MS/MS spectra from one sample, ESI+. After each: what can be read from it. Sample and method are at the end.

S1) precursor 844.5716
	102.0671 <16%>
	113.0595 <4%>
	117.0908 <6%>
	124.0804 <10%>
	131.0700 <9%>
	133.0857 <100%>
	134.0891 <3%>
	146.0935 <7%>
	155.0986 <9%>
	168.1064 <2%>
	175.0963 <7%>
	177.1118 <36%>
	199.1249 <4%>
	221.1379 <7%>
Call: Small ions: 133.0857 C6H13O3+, 131.0700 C6H11O3+, 117.0908 C6H13O2+. Commonly read as 133.0857 (polyethylene glycol unit), though other structures fit. No formula scored well. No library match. Retention time: 6.3 min.

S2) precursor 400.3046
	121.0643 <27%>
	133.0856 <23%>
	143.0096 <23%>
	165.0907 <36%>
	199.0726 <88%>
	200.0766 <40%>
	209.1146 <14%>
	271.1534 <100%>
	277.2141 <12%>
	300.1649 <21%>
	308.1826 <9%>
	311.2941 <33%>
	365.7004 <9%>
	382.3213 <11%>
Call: [M+NH4]+ of C22H38O5; best candidate, uncertain: Triton X-45(n=4), CC(C)(C)CC(C)(C)c1ccc(OCCOCCOCCOCCO)cc1. Class: Benzene and substituted derivatives. (p = 0.70). Retention time: 6.3 min.
Chance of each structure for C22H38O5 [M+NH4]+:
Triton X-45(n=4), CC(C)(C)CC(C)(C)c1ccc(OCCOCCOCCOCCO)cc1 70%
none of these 30%
Assigned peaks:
m/z 121.0643 C8H9O+
m/z 165.0907 C10H13O2+
m/z 271.1534 C14H23O5+
m/z 311.2941 C20H39O2+

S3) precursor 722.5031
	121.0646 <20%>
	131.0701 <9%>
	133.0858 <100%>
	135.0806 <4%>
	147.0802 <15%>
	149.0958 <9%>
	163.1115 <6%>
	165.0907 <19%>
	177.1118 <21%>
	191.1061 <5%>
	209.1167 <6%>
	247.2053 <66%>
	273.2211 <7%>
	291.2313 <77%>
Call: Tentatively CCCCCCCCCc1ccc(OCCOCCOCCOCCOCCOCCOCCOCCOCCOCCOCCO)cc1 or a related isomer (C37H68O12, [M+NH4]+). Class: Phenol ethers. (p = 0.53). Retention time: 6.4 min.
Chance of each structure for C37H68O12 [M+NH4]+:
CCCCCCCCCc1ccc(OCCOCCOCCOCCOCCOCCOCCOCCOCCOCCOCCO)cc1 39%
CCCCCCC(C)(C)c1ccc(OCCOCCOCCOCCOCCOCCOCCOCCOCCOCCOCCO)cc1 5%
CCC(C)CCC(CC)c1ccc(OCCOCCOCCOCCOCCOCCOCCOCCOCCOCCOCCO)cc1 5%
CCCCCC(C)(CC)c1ccc(OCCOCCOCCOCCOCCOCCOCCOCCOCCOCCOCCO)cc1 4%
none of these 47%
Assigned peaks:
m/z 121.0646 C8H9O+
m/z 131.0701 C6H11O3+
m/z 133.0858 C6H13O3+
m/z 135.0806 C9H11O+
m/z 147.0802 C10H11O+
m/z 149.0958 C10H13O+
m/z 163.1115 C11H15O+
m/z 165.0907 C10H13O2+
m/z 177.1118 C8H17O4+
m/z 191.1061 C12H15O2+
m/z 209.1167 C12H17O3+
m/z 247.2053 C17H27O+
m/z 273.2211 C19H29O+
m/z 291.2313 C19H31O2+

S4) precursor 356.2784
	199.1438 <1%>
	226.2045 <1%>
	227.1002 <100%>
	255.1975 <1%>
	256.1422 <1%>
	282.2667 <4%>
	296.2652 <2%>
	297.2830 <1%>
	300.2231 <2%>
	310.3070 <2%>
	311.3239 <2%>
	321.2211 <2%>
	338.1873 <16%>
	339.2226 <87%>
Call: The ion is C20H38NO4+. A better scan would help confirm this. Some main peaks are unassigned, so the spectrum may be mixed. Retention time: 6.5 min.

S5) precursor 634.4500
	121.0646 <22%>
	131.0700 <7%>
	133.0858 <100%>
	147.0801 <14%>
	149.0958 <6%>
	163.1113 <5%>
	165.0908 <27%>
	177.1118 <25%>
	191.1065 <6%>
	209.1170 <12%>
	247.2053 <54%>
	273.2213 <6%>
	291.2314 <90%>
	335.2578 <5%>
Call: [M+NH4]+ of C33H60O10; best candidate, uncertain: Nonoxynol-9, CCCCCCCCCc1ccc(OCCOCCOCCOCCOCCOCCOCCOCCOCCO)cc1. Class: Phenol ethers. (p = 0.52). Retention time: 6.6 min.
Chance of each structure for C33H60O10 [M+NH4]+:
Nonoxynol-9, CCCCCCCCCc1ccc(OCCOCCOCCOCCOCCOCCOCCOCCOCCO)cc1 52%
CCC(C)CCC(CC)c1ccc(OCCOCCOCCOCCOCCOCCOCCOCCOCCO)cc1 7%
CCC(C)CC(C)(CC)c1ccc(OCCOCCOCCOCCOCCOCCOCCOCCOCCO)cc1 6%
CCCCCCC(C)(C)c1ccc(OCCOCCOCCOCCOCCOCCOCCOCCOCCO)cc1 5%
none of these 30%
Assigned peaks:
m/z 121.0646 C8H9O+
m/z 131.0700 C6H11O3+
m/z 133.0858 C6H13O3+
m/z 147.0801 C10H11O+
m/z 149.0958 C10H13O+
m/z 163.1113 C11H15O+
m/z 165.0908 C10H13O2+
m/z 177.1118 C8H17O4+
m/z 191.1065 C12H15O2+
m/z 209.1170 C12H17O3+
m/z 247.2053 C17H27O+
m/z 273.2213 C19H29O+
m/z 291.2314 C19H31O2+
m/z 335.2578 C21H35O3+

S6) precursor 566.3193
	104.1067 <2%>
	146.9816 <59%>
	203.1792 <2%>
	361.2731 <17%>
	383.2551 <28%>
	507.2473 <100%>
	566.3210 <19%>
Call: Probably LPC 20:4, C28H50NO7P, as [M+Na]+. (p = 0.89). Retention time: 6.6 min.
Assigned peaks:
m/z 146.9816 C2H5NaO4P+
m/z 361.2731 C23H37O3+
m/z 507.2473 C25H41NaO7P+
m/z 566.3210 precursor

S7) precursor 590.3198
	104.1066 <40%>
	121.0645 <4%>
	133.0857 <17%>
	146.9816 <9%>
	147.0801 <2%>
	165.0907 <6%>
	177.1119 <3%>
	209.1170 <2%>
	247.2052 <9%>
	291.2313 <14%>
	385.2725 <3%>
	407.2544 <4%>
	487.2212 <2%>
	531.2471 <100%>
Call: A weak lead: LPC 22:6, C30H50NO7P, [M+Na]+. (p = 0.64). Retention time: 6.6 min.
Assigned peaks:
m/z 104.1066 C5H14NO+
m/z 121.0645 C8H9O+
m/z 146.9816 C2H5NaO4P+
m/z 165.0907 C10H13O2+
m/z 247.2052 C17H27O+
m/z 291.2313 C19H31O2+
m/z 531.2471 C27H41NaO7P+

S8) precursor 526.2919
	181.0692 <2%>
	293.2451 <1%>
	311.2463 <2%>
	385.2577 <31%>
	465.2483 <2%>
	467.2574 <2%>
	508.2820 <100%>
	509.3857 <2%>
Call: Tentatively Almonertinib, C=CC(=O)Nc1cc(Nc2nccc(-c3cn(C4CC4)c4ccccc34)n2)c(OC)cc1N(C)CCN(C)C or a related isomer (C30H35N7O2, [M+H]+). A better scan would help confirm this. (p = 0.60). Retention time: 6.8 min.
Chance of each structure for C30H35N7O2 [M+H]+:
Almonertinib, C=CC(=O)Nc1cc(Nc2nccc(-c3cn(C4CC4)c4ccccc34)n2)c(OC)cc1N(C)CCN(C)C 16%
none of these 84%
Assigned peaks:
m/z 508.2820 C30H34N7O+

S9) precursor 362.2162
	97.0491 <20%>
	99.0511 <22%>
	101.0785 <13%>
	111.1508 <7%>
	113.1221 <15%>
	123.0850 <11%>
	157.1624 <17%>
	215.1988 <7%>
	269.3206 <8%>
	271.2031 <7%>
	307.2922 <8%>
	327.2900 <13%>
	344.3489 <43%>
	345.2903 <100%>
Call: The ion is C17H32NO7+. A better scan would help confirm this. Retention time: 6.8 min.

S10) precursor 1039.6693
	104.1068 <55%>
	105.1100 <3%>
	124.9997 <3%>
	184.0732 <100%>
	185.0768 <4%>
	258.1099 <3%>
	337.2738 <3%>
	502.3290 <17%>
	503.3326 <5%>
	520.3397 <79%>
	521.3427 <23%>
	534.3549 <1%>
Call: Tentative composition C52H101N2O14P2+. Class: Glycerophospholipids. (p = 0.84). Retention time: 6.9 min.
Assigned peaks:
m/z 104.1068 C5H14NO+
m/z 184.0732 C5H15NO4P+

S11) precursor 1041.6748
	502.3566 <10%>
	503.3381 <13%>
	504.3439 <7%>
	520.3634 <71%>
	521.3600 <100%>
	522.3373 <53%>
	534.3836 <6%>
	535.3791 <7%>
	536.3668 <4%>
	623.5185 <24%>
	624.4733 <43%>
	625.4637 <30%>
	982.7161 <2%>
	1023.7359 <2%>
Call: Tentative composition C52H101N2O14P2+. The selected precursor is its M+2 isotope peak. Retention time: 6.9 min.

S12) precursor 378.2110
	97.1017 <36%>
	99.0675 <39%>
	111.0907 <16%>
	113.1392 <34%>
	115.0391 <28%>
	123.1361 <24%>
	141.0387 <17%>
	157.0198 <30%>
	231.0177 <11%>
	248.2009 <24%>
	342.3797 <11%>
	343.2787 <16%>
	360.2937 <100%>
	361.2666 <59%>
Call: Tentative composition C17H32NO8+. A better scan would help confirm this. Retention time: 7.0 min.

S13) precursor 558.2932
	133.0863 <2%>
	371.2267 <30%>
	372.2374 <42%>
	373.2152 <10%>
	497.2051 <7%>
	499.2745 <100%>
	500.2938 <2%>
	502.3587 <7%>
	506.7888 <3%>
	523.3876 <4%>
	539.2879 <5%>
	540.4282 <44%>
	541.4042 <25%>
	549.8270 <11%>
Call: Tentative composition C26H50KNO7P+. Another ion of the same compound would help confirm this. Some main peaks are unassigned, so the spectrum may be mixed. Retention time: 7.0 min.

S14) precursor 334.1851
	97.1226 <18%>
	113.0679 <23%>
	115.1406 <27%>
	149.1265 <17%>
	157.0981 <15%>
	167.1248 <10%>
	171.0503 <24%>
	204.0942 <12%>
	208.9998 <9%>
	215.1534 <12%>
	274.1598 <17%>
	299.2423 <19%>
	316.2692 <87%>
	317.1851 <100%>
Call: The ion is C15H28NO7+. A better scan would help confirm this. Retention time: 7.1 min.

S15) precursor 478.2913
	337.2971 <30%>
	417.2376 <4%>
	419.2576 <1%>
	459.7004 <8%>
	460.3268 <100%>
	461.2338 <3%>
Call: The ion is C23H45NO7P+. A better scan would help confirm this. Some main peaks are unassigned, so the spectrum may be mixed. Retention time: 7.2 min.

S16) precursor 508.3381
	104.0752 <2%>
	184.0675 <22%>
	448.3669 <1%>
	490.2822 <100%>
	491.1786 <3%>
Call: Tentative composition C25H51NO7P+. Some main peaks are unassigned, so the spectrum may be mixed. Retention time: 7.2 min.

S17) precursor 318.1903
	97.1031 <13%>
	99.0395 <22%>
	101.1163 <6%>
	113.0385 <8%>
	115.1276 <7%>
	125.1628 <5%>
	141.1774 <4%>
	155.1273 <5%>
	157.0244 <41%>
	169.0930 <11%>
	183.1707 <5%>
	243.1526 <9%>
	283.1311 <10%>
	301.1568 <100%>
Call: The ion is C15H28NO6+. A better scan would help confirm this. Some main peaks are unassigned, so the spectrum may be mixed. Retention time: 7.2 min.

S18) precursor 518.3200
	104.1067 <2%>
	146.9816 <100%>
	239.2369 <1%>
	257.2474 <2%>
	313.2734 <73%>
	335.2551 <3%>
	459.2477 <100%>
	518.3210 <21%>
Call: A weak lead: LPC 16:0, C24H50NO7P, [M+Na]+. (p = 0.64). Retention time: 7.3 min.
Assigned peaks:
m/z 146.9816 C2H5NaO4P+
m/z 313.2734 C19H37O3+
m/z 459.2477 C21H41NaO7P+
m/z 518.3210 precursor

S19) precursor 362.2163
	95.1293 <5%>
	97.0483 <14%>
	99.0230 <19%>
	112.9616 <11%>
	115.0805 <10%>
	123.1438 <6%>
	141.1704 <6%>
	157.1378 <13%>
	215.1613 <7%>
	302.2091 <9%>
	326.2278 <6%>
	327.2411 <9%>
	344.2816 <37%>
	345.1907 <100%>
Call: Likely formula C17H28O7 ([M+NH4]+, ion C17H32NO7+). A better scan would help confirm this. (p = 0.75). Retention time: 7.4 min.
Assigned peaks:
m/z 345.1907 C17H29O7+

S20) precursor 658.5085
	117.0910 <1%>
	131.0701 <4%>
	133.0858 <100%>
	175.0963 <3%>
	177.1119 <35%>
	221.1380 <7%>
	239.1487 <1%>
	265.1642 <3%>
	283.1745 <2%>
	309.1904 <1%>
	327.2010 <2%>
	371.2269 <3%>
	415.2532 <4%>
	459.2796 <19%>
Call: Likely formula C33H68O11 ([M+NH4]+, ion C33H72NO11+). (p = 0.88). Retention time: 7.4 min.
Chance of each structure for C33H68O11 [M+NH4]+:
CCCCCCCCCCCC(C)OCCOCCOCCOCCOCCOCCOCCOCCOCCOCCO 13%
C13-Alcohol-10-ethoxylate, CCCCCCCCCCCCCOCCOCCOCCOCCOCCOCCOCCOCCOCCOCCO 11%
none of these 76%
Assigned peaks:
m/z 133.0858 C6H13O3+
m/z 177.1119 C8H17O4+
m/z 221.1380 C10H21O5+
m/z 415.2532 C18H39O10+
m/z 459.2796 C20H43O11+

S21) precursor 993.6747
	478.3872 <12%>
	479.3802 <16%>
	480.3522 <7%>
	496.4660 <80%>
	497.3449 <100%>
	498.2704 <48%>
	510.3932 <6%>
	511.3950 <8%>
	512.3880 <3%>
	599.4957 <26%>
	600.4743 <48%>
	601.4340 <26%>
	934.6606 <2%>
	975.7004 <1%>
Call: Tentative composition C48H101N2O14P2+. The selected precursor is its M+2 isotope peak. (p = 0.87). Retention time: 7.6 min.

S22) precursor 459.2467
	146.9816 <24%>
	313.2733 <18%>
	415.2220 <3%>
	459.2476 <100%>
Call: Tentatively C=COP(=O)(O)OCC(O)COC(=O)CCCCCCCCCCCCCCC or a related isomer (C21H41O7P, [M+Na]+). Class: Glycerophospholipids. (p = 0.51). Retention time: 7.6 min.
Chance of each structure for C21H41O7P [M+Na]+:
C=COP(=O)(O)OCC(O)COC(=O)CCCCCCCCCCCCCCC 25%
CCCCCCCCCCCCCCCC(=O)OCC(O)COP1(=O)OCCO1 (in silico) 10%
none of these 65%
Assigned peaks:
m/z 146.9816 C2H5NaO4P+
m/z 313.2733 C19H37O3+
m/z 459.2476 precursor

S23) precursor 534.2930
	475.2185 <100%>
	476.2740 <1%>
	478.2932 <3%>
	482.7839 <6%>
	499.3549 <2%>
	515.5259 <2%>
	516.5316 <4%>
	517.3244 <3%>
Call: The ion is C24H50KNO7P+. A better scan would help confirm this. Retention time: 7.7 min.

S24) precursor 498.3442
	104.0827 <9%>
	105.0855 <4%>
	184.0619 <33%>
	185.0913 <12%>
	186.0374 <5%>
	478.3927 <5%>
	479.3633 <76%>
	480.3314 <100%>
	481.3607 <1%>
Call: Tentative composition C24H51NO7P+. The selected precursor is its M+2 isotope peak. Retention time: 7.7 min.

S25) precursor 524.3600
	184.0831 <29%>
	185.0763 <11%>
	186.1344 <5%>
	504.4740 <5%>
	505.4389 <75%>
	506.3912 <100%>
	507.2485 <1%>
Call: The ion is C26H53NO7P+. The selected precursor is its M+2 isotope peak. Retention time: 7.8 min.

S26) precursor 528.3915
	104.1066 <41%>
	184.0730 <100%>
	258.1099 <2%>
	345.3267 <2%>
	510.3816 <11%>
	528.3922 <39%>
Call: Mass differences fit H2O to 510.3816. Small ions: 104.1066 C5H14NO+. Commonly read as 104.1066 (choline), though other structures fit. No formula scored well. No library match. Retention time: 7.8 min.

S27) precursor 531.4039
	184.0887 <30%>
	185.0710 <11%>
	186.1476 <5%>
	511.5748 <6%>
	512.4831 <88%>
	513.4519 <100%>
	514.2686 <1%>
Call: Tentative composition C33H55O5+. A better scan would help confirm this. Some main peaks are unassigned, so the spectrum may be mixed. Retention time: 7.8 min.

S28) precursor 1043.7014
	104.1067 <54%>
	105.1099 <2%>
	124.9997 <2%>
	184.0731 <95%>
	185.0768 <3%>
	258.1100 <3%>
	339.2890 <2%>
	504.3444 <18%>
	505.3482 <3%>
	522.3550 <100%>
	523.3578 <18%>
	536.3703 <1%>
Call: The ion is C52H105N2O14P2+. Class: Glycerophospholipids. (p = 0.99). Retention time: 7.8 min.
Assigned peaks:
m/z 104.1067 C5H14NO+
m/z 184.0731 C5H15NO4P+

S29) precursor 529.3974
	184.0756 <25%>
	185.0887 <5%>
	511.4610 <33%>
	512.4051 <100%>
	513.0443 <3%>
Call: Tentative composition C32H53N2O4+. A better scan would help confirm this. Some main peaks are unassigned, so the spectrum may be mixed. Retention time: 7.9 min.

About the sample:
Species: Homo sapiens
MS platform: LTQ Velos ETD
Run details: method: LC-MS/MS lipidomics positive mode; material: blood plasma; clinical group: reference population, no known metabolic disease
Data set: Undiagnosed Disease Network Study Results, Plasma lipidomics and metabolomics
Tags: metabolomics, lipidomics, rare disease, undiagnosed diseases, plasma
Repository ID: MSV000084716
